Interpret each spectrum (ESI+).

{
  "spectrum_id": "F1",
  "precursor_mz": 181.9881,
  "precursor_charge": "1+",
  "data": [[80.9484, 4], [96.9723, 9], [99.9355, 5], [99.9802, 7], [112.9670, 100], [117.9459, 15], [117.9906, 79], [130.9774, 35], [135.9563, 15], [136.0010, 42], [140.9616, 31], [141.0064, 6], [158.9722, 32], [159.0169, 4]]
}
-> Likely inorganic or metal-containing ion. Estimated probability 0.80. RT 0.6 min.

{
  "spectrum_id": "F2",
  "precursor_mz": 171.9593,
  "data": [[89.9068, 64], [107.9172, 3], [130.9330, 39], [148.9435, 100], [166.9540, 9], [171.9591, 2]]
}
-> Likely inorganic or metal-containing ion. Estimated probability 0.80. RT 0.6 min.

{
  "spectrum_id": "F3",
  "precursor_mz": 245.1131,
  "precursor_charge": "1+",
  "data": [[137.0708, 2, "C7H9N2O+ (C3H8O4 lost)"], [150.0786, 1], [151.0865, 1, "C8H11N2O+ (C2H6O4 lost)"], [163.0866, 1], [168.0892, 1], [170.0808, 1], [184.0841, 1], [186.0997, 23], [197.0920, 1, "C9H13N2O3+ (CH4O2 lost)"], [199.1075, 2, "C9H15N2O3+ (CH2O2 lost)"], [209.0918, 5, "C10H13N2O3+ (2 H2O lost)"], [227.1022, 1, "C10H15N2O4+ (H2O lost)"], [230.0895, 15, "C9H14N2O5+•"], [245.1129, 100, "C10H17N2O5+ precursor"]]
}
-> Likely Palythine, COC1=C(NCC(=O)O)CC(O)(CO)CC1=N (C10H16N2O5, [M+H]+). Likely class: Carboxylic acids and derivatives. Estimated probability 0.79. RT 0.6 min.
Candidates for C10H16N2O5 [M+H]+, with the chance of each: Palythine, COC1=C(NCC(=O)O)CC(O)(CO)CC1=N 0.79 | other 0.21

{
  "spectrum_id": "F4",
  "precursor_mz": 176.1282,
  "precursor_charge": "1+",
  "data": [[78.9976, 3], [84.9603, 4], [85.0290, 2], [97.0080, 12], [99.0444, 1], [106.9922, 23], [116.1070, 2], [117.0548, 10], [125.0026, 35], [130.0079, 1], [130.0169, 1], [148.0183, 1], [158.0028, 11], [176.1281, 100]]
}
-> The ion is C8H18NO3+. This scan alone may not settle the call. RT 0.7 min.

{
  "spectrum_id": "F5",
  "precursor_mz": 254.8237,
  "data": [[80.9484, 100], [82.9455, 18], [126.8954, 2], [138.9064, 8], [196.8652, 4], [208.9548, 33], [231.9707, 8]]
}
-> Likely inorganic or metal-containing ion. Estimated probability 0.80. RT 0.7 min.

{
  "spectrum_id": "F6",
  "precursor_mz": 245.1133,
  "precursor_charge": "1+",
  "data": [[80.9484, 3], [82.9454, 2], [137.0708, 3, "C7H9N2O+ (C3H8O4 lost)"], [150.0785, 2], [151.0864, 2, "C8H11N2O+ (C2H6O4 lost)"], [170.0811, 1], [184.0842, 1], [186.0997, 24], [197.0920, 1, "C9H13N2O3+ (CH4O2 lost)"], [199.1075, 2, "C9H15N2O3+ (CH2O2 lost)"], [209.0918, 5, "C10H13N2O3+ (2 H2O lost)"], [227.1018, 1], [230.0895, 16, "C9H14N2O5+•"], [245.1129, 100, "C10H17N2O5+ precursor"]]
}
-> Likely Palythine, COC1=C(NCC(=O)O)CC(O)(CO)CC1=N (C10H16N2O5, [M+H]+). Estimated probability 0.79. RT 0.7 min.
Candidates for C10H16N2O5 [M+H]+, with the chance of each: Palythine, COC1=C(NCC(=O)O)CC(O)(CO)CC1=N 0.79 | other 0.21

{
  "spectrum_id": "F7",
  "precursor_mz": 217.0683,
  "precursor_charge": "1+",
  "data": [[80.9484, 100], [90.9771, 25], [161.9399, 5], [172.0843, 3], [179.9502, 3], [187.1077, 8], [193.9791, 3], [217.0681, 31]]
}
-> Likely inorganic or metal-containing ion. Estimated probability 0.80. RT 0.7 min.

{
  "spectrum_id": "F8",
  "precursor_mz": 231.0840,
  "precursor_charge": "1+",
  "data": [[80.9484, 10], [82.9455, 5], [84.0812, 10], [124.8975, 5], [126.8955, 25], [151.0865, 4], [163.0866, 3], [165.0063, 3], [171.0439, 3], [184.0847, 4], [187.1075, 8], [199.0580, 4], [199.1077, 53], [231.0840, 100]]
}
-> By mass alone: 163.0866 C9H11N2O+, 151.0865 C8H11N2O+, 84.0812 C5H10N+. RT 0.8 min.

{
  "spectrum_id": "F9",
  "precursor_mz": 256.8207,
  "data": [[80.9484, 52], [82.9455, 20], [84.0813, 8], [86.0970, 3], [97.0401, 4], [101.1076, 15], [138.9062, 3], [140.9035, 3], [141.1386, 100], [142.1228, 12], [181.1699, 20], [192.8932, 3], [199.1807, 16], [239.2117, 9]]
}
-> Likely inorganic or metal-containing ion. This scan alone may not settle the call. Estimated probability 0.78. RT 0.8 min.

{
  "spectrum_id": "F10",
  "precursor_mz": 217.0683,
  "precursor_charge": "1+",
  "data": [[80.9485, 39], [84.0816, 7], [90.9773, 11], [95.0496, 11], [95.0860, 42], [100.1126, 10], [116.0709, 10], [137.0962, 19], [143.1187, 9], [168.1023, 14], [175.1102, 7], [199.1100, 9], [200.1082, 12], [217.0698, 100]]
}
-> Likely inorganic or metal-containing ion. This scan alone may not settle the call. Estimated probability 0.78. RT 0.8 min.

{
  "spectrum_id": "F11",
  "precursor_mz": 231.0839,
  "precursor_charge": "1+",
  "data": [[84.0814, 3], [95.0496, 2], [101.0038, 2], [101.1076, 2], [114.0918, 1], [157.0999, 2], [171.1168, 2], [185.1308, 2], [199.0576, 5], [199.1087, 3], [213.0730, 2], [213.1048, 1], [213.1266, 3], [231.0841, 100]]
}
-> Mass differences fit H2O to 213.0730, CH4O to 199.0576. By mass alone: 171.1168 C13H15+, 95.0496 C6H7O+, 84.0814 C5H10N+. RT 0.9 min.

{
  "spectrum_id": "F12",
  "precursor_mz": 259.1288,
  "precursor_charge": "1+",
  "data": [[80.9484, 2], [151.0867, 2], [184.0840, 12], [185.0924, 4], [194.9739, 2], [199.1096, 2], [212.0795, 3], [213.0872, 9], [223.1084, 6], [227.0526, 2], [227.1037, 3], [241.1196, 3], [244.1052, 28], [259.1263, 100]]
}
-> Mass differences fit H2O to 241.1196, CH4O to 227.1037, 2 H2O to 223.1084, C2H6O to 213.0872. By mass alone: 151.0867 C8H11N2O+. RT 0.9 min.

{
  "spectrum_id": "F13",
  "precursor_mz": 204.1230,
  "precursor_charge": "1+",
  "data": [[84.0450, 4], [84.9603, 7], [85.0290, 100, "C4H5O2+ (C5H13NO2 lost)"], [98.0604, 2], [126.0551, 7, "C6H8NO2+ (C3H10O2 lost)"], [138.0549, 7, "C7H8NO2+ (C2H10O2 lost)"], [144.0655, 3], [144.1021, 7, "C7H14NO2+ (C2H4O2 lost)"], [145.0496, 26, "C6H9O4+ (C3H9N lost)"], [180.9844, 3], [204.1231, 40, "C9H18NO4+ precursor"]]
}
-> Tentatively Acetylcarnitine, CC(=O)OC(CC(=O)O)C[N+](C)(C)C or a related isomer (C9H18NO4, [M]+). Estimated probability 0.57. RT 0.9 min.
Candidates for C9H18NO4 [M+H]+, with the chance of each: Acetylcarnitine, CC(=O)OC(CC(=O)O)C[N+](C)(C)C 0.30 | other 0.70

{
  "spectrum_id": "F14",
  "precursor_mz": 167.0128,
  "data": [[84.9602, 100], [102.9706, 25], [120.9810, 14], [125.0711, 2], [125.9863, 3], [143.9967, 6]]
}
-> Likely inorganic or metal-containing ion. Estimated probability 0.80. RT 0.9 min.

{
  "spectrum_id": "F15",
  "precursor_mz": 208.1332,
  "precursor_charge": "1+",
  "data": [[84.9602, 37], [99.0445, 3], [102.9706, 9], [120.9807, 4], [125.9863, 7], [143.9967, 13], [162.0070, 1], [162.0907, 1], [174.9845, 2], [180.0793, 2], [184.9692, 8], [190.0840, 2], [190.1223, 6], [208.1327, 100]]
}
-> Tentative composition C12H18NO2+. This spectrum alone may not be enough to confirm it. RT 0.9 min.

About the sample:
Source given for the study: environmental samples
MS platform: Q Exactive
Preparation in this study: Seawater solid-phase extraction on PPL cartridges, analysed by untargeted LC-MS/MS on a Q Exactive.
Sample metadata: extract: PPL solid-phase extraction; material: coastal sea water DOM
Study: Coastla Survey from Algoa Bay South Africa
